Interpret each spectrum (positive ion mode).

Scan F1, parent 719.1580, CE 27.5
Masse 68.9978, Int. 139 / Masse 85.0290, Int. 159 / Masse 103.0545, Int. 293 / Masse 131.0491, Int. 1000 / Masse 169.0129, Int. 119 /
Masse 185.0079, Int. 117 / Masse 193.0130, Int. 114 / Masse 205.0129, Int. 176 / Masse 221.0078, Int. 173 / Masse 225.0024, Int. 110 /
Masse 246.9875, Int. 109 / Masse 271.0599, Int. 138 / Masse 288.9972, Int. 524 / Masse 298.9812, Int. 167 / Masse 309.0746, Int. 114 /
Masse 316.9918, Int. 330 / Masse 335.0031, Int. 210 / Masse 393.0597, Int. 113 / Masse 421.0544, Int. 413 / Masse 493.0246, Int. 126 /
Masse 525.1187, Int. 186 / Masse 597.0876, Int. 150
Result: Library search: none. No formula scored well. By mass alone: 103.0545 C8H7+, 85.0290 C4H5O2+.

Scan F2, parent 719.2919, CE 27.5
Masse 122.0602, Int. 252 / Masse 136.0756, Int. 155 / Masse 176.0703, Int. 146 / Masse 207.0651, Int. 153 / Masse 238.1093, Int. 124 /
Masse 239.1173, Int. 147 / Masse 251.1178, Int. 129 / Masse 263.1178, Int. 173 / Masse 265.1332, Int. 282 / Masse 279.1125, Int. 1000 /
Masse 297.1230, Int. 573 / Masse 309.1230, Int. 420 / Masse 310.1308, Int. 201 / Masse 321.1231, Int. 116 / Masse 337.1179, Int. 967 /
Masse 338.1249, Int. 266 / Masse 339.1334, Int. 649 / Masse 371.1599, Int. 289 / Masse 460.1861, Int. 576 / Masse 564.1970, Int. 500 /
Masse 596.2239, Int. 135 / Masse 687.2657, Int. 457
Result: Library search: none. No formula scored well. Neutral losses: CH4O to 687.2657. By mass alone: 136.0756 C8H10NO+, 122.0602 C7H8NO+.

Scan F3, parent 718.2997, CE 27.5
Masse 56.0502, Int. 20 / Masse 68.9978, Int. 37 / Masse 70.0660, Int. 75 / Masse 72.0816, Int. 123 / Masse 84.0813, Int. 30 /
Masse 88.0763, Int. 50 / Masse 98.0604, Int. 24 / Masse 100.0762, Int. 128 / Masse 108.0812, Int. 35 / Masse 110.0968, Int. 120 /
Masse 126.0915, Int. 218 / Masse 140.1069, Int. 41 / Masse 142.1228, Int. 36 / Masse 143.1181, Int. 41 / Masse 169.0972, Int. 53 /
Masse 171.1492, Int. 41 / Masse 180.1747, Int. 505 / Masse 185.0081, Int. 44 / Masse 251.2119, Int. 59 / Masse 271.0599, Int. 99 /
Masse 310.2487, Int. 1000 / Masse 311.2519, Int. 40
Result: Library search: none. No formula scored well. By mass alone: 169.0972 C8H13N2O2+, 126.0915 C7H12NO+, 110.0968 C7H12N+, 100.0762 C5H10NO+.

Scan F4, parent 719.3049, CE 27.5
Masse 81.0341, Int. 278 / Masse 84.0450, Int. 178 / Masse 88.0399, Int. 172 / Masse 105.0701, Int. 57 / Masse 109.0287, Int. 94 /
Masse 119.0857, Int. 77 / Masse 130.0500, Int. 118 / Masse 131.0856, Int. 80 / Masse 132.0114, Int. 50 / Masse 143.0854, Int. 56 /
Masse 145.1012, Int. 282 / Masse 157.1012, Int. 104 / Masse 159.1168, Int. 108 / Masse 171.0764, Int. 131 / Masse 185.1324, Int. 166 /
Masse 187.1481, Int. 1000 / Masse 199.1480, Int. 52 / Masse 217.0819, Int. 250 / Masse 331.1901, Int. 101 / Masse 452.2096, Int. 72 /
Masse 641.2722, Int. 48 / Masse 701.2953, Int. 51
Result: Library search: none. No formula scored well. By mass alone: 171.0764 C7H11N2O3+, 159.1168 C12H15+, 157.1012 C12H13+, 145.1012 C11H13+, 143.0854 C11H11+, 131.0856 C10H11+, 130.0500 C5H8NO3+, 119.0857 C9H11+, 109.0287 C6H5O2+, 105.0701 C8H9+, 88.0399 C3H6NO2+, 84.0450 C4H6NO+, 81.0341 C5H5O+.

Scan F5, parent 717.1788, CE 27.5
Masse 98.9761, Int. 32 / Masse 105.0703, Int. 11 / Masse 110.9760, Int. 21 / Masse 122.0599, Int. 13 / Masse 197.0492, Int. 12 /
Masse 221.0483, Int. 17 / Masse 237.0281, Int. 22 / Masse 287.1393, Int. 14 / Masse 323.0816, Int. 51 C8H19O13+ / Masse 341.0919, Int. 31 /
Masse 365.0929, Int. 21 / Masse 398.1574, Int. 16 / Masse 399.1187, Int. 13 / Masse 400.1662, Int. 26 / Masse 405.0592, Int. 22 C20H14NaO8+ /
Masse 458.1735, Int. 25 / Masse 517.1409, Int. 24 / Masse 599.2484, Int. 18 / Masse 673.1892, Int. 390 C34H34NaO13+ loss of CO2 / Masse 674.1943, Int. 44 /
Masse 685.2472, Int. 39 / Masse 717.1782, Int. 1000 C35H34NaO15+ precursor
Result: Ion formula probably C35H34NaO15+.

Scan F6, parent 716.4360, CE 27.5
Masse 79.0548, Int. 58 C6H7+ / Masse 87.0446, Int. 58 C4H7O2+ / Masse 89.0602, Int. 457 / Masse 91.0547, Int. 94 C7H7+ / Masse 93.0703, Int. 22 /
Masse 95.0496, Int. 38 / Masse 103.0546, Int. 70 C8H7+ / Masse 105.0702, Int. 1000 C8H9+ / Masse 119.0857, Int. 41 C9H11+ / Masse 121.0649, Int. 168 C8H9O+ /
Masse 129.0697, Int. 30 / Masse 131.0854, Int. 65 C10H11+ / Masse 133.0859, Int. 295 / Masse 147.0803, Int. 303 C10H11O+ / Masse 149.0960, Int. 64 C10H13O+ /
Masse 177.1120, Int. 104 / Masse 223.1119, Int. 26 / Masse 225.1271, Int. 178 C16H17O+ / Masse 249.1279, Int. 23 / Masse 251.1437, Int. 28 /
Masse 269.1531, Int. 41 C18H21O2+ / Masse 373.2162, Int. 47 C26H29O2+
Result: Ion formula probably C40H62NO10+.

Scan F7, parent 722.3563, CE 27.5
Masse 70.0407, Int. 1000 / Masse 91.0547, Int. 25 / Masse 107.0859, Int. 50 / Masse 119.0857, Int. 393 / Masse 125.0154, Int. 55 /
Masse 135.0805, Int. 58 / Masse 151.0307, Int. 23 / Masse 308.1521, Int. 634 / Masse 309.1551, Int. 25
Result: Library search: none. No formula scored well. By mass alone: 135.0805 C9H11O+, 119.0857 C9H11+.

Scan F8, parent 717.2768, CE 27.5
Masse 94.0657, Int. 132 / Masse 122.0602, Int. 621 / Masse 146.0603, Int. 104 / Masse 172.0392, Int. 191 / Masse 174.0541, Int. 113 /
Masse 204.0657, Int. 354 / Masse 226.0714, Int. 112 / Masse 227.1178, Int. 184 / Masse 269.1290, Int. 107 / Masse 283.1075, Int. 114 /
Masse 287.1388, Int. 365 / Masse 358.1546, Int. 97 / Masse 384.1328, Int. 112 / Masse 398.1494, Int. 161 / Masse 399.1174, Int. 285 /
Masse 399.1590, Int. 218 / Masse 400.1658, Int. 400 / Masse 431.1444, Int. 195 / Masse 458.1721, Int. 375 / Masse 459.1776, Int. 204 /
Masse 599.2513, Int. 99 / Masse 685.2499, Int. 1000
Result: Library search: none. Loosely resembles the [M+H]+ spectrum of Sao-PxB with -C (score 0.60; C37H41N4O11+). Tentative formulas, best first: C37H41N4O11+ (100% of fragment height). Neutral losses: CH4O to 685.2499. By mass alone: 122.0602 C7H8NO+, 94.0657 C6H8N+.

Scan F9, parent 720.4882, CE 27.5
Masse 57.0708, Int. 50 C4H9+ / Masse 71.0863, Int. 88 C5H11+ / Masse 85.1018, Int. 40 C6H13+ / Masse 87.0446, Int. 1000 C4H7O2+ / Masse 89.0604, Int. 46 C4H9O2+ /
Masse 91.0548, Int. 42 C7H7+ benzyl/tropylium / Masse 93.0704, Int. 22 / Masse 105.0703, Int. 138 C8H9+ / Masse 121.0652, Int. 44 C8H9O+ / Masse 131.0704, Int. 29 /
Masse 133.0862, Int. 22 / Masse 147.0807, Int. 26 / Masse 219.1227, Int. 29 / Masse 247.2058, Int. 38 / Masse 291.2317, Int. 51 C19H31O2+
Result: [M+NH4]+ of C37H66O12, probably CCCCCCCCCc1ccc(OCCOCCOCCOCCOCCOCCOCCOCCOCCOCCOC(C)=O)cc1.
Possible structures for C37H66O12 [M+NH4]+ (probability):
CCCCCCCCCc1ccc(OCCOCCOCCOCCOCCOCCOCCOCCOCCOCCOC(C)=O)cc1: 0.73
not listed: 0.27

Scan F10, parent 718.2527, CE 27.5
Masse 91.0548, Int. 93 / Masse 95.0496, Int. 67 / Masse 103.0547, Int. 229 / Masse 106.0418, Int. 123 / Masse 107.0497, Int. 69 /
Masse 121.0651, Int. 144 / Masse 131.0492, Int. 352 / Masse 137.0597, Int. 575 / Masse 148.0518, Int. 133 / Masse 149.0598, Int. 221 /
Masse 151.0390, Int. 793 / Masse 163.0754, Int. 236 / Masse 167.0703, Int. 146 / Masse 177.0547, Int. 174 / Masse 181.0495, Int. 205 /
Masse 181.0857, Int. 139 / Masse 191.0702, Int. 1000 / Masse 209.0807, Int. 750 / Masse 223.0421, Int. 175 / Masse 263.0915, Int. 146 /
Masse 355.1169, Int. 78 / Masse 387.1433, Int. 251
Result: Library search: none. Tentative formulas, best first: C29H45NNaO18+ (100% of fragment height). Top candidate: [M+Na]+ of C29H45NO18. If C29H45NNaO18+: assigned ions: 263.0915 C14H15O5+, 223.0421 C5H12NaO8+, 209.0807 C11H13O4+, 191.0702 C11H11O3+, 181.0857 C10H13O3+, 181.0495 C9H9O4+, 177.0547 C10H9O3+, 167.0703 C9H11O3+, 163.0754 C10H11O2+, 151.0390 C8H7O3+, 149.0598 C9H9O2+, 137.0597 C8H9O2+, 131.0492 C9H7O+, 121.0651 C8H9O+, 107.0497 C7H7O+, 103.0547 C8H7+, 95.0496 C6H7O+, 91.0548 C7H7+.

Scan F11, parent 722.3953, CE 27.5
Masse 67.0549, Int. 139 C5H7+ / Masse 69.0706, Int. 463 C5H9+ / Masse 81.0341, Int. 364 C5H5O+ / Masse 83.0862, Int. 231 C6H11+ / Masse 85.0290, Int. 267 C4H5O2+ /
Masse 89.0602, Int. 598 C4H9O2+ / Masse 91.0547, Int. 175 C7H7+ / Masse 93.0703, Int. 332 C7H9+ / Masse 95.0495, Int. 188 C6H7O+ / Masse 121.0649, Int. 789 C8H9O+ /
Masse 127.0391, Int. 137 C6H7O3+ / Masse 133.0651, Int. 125 C9H9O+ / Masse 133.0859, Int. 408 C6H13O3+ / Masse 147.0803, Int. 138 C10H11O+ / Masse 165.0910, Int. 233 C10H13O2+ /
Masse 209.1164, Int. 127 / Masse 267.1594, Int. 182 C15H23O4+ / Masse 283.1541, Int. 128 C15H23O5+ / Masse 315.1798, Int. 1000 C16H27O6+ / Masse 457.2568, Int. 164 /
Masse 457.3150, Int. 881 C25H45O7+ / Masse 475.2690, Int. 523
Result: Ion formula probably C34H60NO15+.

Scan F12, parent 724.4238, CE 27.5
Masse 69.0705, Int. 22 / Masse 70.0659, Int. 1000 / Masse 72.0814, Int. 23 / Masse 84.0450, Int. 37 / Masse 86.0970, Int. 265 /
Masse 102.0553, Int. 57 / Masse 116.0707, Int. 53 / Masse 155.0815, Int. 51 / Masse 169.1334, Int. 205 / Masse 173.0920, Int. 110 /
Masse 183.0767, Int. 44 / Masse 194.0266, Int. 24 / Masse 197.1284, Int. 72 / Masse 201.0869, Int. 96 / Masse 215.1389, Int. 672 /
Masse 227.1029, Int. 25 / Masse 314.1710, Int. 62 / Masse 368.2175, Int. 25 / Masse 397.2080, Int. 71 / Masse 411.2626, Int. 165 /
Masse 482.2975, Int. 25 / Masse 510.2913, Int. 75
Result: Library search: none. No formula scored well. By mass alone: 173.0920 C7H13N2O3+, 169.1334 C9H17N2O+, 155.0815 C7H11N2O2+, 116.0707 C5H10NO2+, 102.0553 C4H8NO2+, 86.0970 C5H12N+.

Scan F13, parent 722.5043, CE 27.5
Masse 57.0707, Int. 199 C4H9+ / Masse 71.0863, Int. 401 C5H11+ / Masse 85.1018, Int. 205 C6H13+ / Masse 87.0446, Int. 255 C4H7O2+ / Masse 89.0603, Int. 1000 C4H9O2+ /
Masse 91.0547, Int. 108 C7H7+ / Masse 93.0704, Int. 65 C7H9+ / Masse 121.0650, Int. 182 C8H9O+ / Masse 131.0704, Int. 98 C6H11O3+ / Masse 133.0860, Int. 672 C6H13O3+ /
Masse 135.0803, Int. 47 C9H11O+ / Masse 147.0805, Int. 82 C10H11O+ / Masse 149.0959, Int. 46 C10H13O+ / Masse 165.0909, Int. 65 C10H13O2+ / Masse 175.0968, Int. 73 C8H15O4+ /
Masse 177.1121, Int. 252 C8H17O4+ / Masse 221.1379, Int. 48 C10H21O5+ / Masse 247.2056, Int. 162 C17H27O+ / Masse 291.2318, Int. 263 C19H31O2+ / Masse 335.2574, Int. 78 C21H35O3+ /
Masse 705.4799, Int. 42 C37H69O12+ loss of NH3 / Masse 722.5051, Int. 55 C37H72NO12+ precursor
Result: [M+NH4]+ of C37H68O12; a weak lead is CCCCCCCCCc1ccc(OCCOCCOCCOCCOCCOCCOCCOCCOCCOCCOCCO)cc1 or something close to it. Class: Phenol ethers.
Possible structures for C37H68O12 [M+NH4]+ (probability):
CCCCCCCCCc1ccc(OCCOCCOCCOCCOCCOCCOCCOCCOCCOCCOCCO)cc1: 0.37
CCCCCCC(C)(C)c1ccc(OCCOCCOCCOCCOCCOCCOCCOCCOCCOCCOCCO)cc1: 0.11
CCC(C)CCC(CC)c1ccc(OCCOCCOCCOCCOCCOCCOCCOCCOCCOCCOCCO)cc1: 0.06
not listed: 0.46

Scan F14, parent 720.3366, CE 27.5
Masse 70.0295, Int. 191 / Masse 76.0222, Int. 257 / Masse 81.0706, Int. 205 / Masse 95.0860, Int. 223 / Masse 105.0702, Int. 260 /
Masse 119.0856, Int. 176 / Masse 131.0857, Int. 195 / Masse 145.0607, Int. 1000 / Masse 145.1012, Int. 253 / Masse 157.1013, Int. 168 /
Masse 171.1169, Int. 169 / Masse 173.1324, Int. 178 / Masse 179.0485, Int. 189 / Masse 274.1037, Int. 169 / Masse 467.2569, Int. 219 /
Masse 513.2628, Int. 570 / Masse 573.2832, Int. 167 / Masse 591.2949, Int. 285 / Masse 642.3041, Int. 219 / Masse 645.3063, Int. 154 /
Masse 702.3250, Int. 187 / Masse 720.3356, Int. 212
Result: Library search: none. No formula scored well. Neutral losses: H2O to 702.3250, C2H5NO2 to 645.3063, C5H7NO3 to 591.2949. By mass alone: 173.1324 C13H17+, 171.1169 C13H15+, 157.1013 C12H13+, 145.1012 C11H13+, 145.0607 C5H9N2O3+, 131.0857 C10H11+, 119.0856 C9H11+, 105.0702 C8H9+, 95.0860 C7H11+, 81.0706 C6H9+.

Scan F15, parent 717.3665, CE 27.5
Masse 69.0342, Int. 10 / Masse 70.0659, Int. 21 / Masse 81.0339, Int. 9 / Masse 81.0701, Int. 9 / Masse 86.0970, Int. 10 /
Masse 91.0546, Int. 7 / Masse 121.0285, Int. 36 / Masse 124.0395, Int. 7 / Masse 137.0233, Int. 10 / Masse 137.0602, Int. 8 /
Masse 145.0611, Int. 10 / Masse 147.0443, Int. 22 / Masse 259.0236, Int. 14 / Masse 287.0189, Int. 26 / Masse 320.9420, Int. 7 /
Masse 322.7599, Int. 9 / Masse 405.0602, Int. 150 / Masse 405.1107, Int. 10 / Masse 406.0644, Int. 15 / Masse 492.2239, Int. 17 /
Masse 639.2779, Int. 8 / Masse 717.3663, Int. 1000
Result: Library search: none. No formula scored well. By mass alone: 145.0611 C5H9N2O3+, 137.0602 C8H9O2+, 86.0970 C5H12N+, 81.0701 C6H9+, 81.0339 C5H5O+, 69.0342 C4H5O+.

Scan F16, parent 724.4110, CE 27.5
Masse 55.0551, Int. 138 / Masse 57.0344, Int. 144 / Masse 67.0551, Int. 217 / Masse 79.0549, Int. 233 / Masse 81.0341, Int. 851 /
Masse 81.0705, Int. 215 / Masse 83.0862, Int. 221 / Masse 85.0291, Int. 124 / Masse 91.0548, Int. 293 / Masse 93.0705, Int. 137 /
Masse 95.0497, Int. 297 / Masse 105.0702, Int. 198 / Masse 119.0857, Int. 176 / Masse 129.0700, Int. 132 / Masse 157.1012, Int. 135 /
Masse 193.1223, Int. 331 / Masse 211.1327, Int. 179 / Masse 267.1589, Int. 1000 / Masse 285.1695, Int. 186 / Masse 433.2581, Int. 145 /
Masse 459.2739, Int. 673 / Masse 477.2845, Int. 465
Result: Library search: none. No formula scored well. By mass alone: 157.1012 C12H13+, 129.0700 C10H9+, 119.0857 C9H11+, 105.0702 C8H9+, 95.0497 C6H7O+, 93.0705 C7H9+, 91.0548 C7H7+, 83.0862 C6H11+, 81.0705 C6H9+, 81.0341 C5H5O+, 79.0549 C6H7+.

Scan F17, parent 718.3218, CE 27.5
Masse 78.0345, Int. 204 C5H4N+ / Masse 87.0446, Int. 82 C4H7O2+ / Masse 91.0547, Int. 81 C7H7+ / Masse 95.0496, Int. 93 C6H7O+ / Masse 105.0339, Int. 374 C7H5O+ /
Masse 105.0703, Int. 249 C8H9+ / Masse 106.0291, Int. 1000 C6H4NO+ / Masse 119.0858, Int. 110 C9H11+ / Masse 124.0394, Int. 455 C6H6NO2+ / Masse 133.1012, Int. 94 C10H13+ /
Masse 145.1009, Int. 110 C11H13+ / Masse 157.1013, Int. 79 C12H13+ / Masse 159.1172, Int. 69 C12H15+ / Masse 169.1011, Int. 64 C13H13+ / Masse 178.0865, Int. 156 C10H12NO2+ /
Masse 183.1166, Int. 108 C14H15+ / Masse 187.1482, Int. 106 C14H19+ / Masse 197.1329, Int. 79 C15H17+ / Masse 224.0916, Int. 187 C11H14NO4+ / Masse 295.1687, Int. 99 C20H23O2+ /
Masse 313.1797, Int. 115 C20H25O3+ / Masse 718.3221, Int. 634 C40H48NO11+ precursor
Result: Ion formula probably C40H48NO11+.

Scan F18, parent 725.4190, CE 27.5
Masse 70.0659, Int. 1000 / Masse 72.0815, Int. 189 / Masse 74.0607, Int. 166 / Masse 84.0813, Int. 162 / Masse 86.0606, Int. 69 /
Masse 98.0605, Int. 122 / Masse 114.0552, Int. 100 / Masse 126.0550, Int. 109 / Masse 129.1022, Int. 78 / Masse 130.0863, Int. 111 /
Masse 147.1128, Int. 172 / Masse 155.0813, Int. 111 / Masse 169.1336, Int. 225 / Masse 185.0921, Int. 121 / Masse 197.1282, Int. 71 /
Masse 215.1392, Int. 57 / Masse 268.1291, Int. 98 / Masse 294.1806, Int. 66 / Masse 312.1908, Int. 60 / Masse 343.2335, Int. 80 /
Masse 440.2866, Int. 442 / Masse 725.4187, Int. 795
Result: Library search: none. No formula scored well. By mass alone: 169.1336 C9H17N2O+, 155.0813 C7H11N2O2+, 147.1128 C6H15N2O2+, 130.0863 C6H12NO2+, 129.1022 C6H13N2O+, 126.0550 C6H8NO2+, 114.0552 C5H8NO2+, 98.0605 C5H8NO+, 86.0606 C4H8NO+, 84.0813 C5H10N+.

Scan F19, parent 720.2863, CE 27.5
Masse 65.0394, Int. 32 / Masse 69.0343, Int. 24 / Masse 81.0341, Int. 54 C5H5O+ / Masse 85.0290, Int. 35 / Masse 93.0341, Int. 23 /
Masse 97.0289, Int. 26 / Masse 111.0446, Int. 42 C6H7O2+ / Masse 124.0395, Int. 99 / Masse 125.0597, Int. 35 / Masse 131.0855, Int. 27 /
Masse 138.0548, Int. 34 / Masse 151.0390, Int. 1000 C8H7O3+ / Masse 169.0497, Int. 98 C8H9O4+ / Masse 174.0676, Int. 43 / Masse 181.0494, Int. 356 C9H9O4+ /
Masse 182.0811, Int. 43 C9H12NO3+ / Masse 189.0908, Int. 100 C12H13O2+ / Masse 199.0600, Int. 28 / Masse 201.0913, Int. 29 / Masse 219.1015, Int. 425 C13H15O3+ /
Masse 295.0815, Int. 55 C14H15O7+ / Masse 313.0915, Int. 67 C14H17O8+
Result: Likely formula C35H42O15 ([M+NH4]+, ion C35H46NO15+).

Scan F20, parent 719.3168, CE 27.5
Masse 78.0345, Int. 257 C5H4N+ / Masse 91.0547, Int. 45 C7H7+ / Masse 96.0449, Int. 87 C5H6NO+ / Masse 105.0701, Int. 85 C8H9+ / Masse 106.0291, Int. 1000 C6H4NO+ /
Masse 107.0856, Int. 43 C8H11+ / Masse 119.0857, Int. 85 C9H11+ / Masse 124.0394, Int. 798 C6H6NO2+ / Masse 131.0854, Int. 44 C10H11+ / Masse 133.1010, Int. 50 C10H13+ /
Masse 145.1012, Int. 112 C11H13+ / Masse 157.1013, Int. 52 C12H13+ / Masse 159.1170, Int. 55 C12H15+ / Masse 173.1325, Int. 46 C13H17+ / Masse 178.0864, Int. 114 C10H12NO2+ /
Masse 183.1167, Int. 56 C14H15+ / Masse 187.1480, Int. 74 C14H19+ / Masse 197.1324, Int. 47 C15H17+ / Masse 224.0917, Int. 121 C11H14NO4+ / Masse 295.1689, Int. 67 C20H23O2+ /
Masse 313.1794, Int. 58 C20H25O3+ / Masse 719.3158, Int. 609 C39H47N2O11+ precursor
Result: Likely formula C39H46N2O11 ([M+H]+, ion C39H47N2O11+). Class: Prenol lipids.

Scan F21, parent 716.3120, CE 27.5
Masse 81.0342, Int. 125 C5H5O+ / Masse 97.0288, Int. 132 C5H5O2+ / Masse 105.0703, Int. 111 C8H9+ / Masse 109.0288, Int. 186 C6H5O2+ / Masse 119.0856, Int. 169 C9H11+ /
Masse 121.1015, Int. 89 C9H13+ / Masse 127.0391, Int. 226 C6H7O3+ / Masse 133.1013, Int. 123 C10H13+ / Masse 145.1010, Int. 175 C11H13+ / Masse 157.1012, Int. 135 C12H13+ /
Masse 159.1166, Int. 99 C12H15+ / Masse 173.1324, Int. 89 C13H17+ / Masse 183.1166, Int. 133 C14H15+ / Masse 187.1478, Int. 144 C14H19+ / Masse 197.1323, Int. 131 C15H17+ /
Masse 198.1402, Int. 93 / Masse 207.1172, Int. 93 C16H15+ / Masse 295.1689, Int. 515 C20H23O2+ / Masse 313.1795, Int. 1000 C20H25O3+ / Masse 331.1909, Int. 114 C20H27O4+ /
Masse 355.1902, Int. 155 C22H27O4+ / Masse 373.2011, Int. 180 C22H29O5+
Result: Ion formula probably C33H50NO16+.

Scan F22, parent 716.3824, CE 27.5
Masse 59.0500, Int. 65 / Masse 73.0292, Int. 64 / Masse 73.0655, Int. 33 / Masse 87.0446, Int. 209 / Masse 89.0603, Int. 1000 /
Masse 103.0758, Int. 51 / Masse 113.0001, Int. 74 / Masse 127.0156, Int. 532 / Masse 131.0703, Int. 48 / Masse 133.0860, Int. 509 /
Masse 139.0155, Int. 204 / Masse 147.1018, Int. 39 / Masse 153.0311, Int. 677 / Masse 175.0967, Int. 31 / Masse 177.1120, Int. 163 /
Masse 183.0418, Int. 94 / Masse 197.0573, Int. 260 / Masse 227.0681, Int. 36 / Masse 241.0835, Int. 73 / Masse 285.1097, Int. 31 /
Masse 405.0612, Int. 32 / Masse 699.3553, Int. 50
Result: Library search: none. Tentative formulas, best first: C33H59NNaO14+ (91% of fragment height). By mass alone: 133.0860 C6H13O3+, 103.0758 C5H11O2+, 89.0603 C4H9O2+, 87.0446 C4H7O2+.

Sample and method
Species named by the depositors: Scutellaria barbata
MS platform: Q Exactive
Data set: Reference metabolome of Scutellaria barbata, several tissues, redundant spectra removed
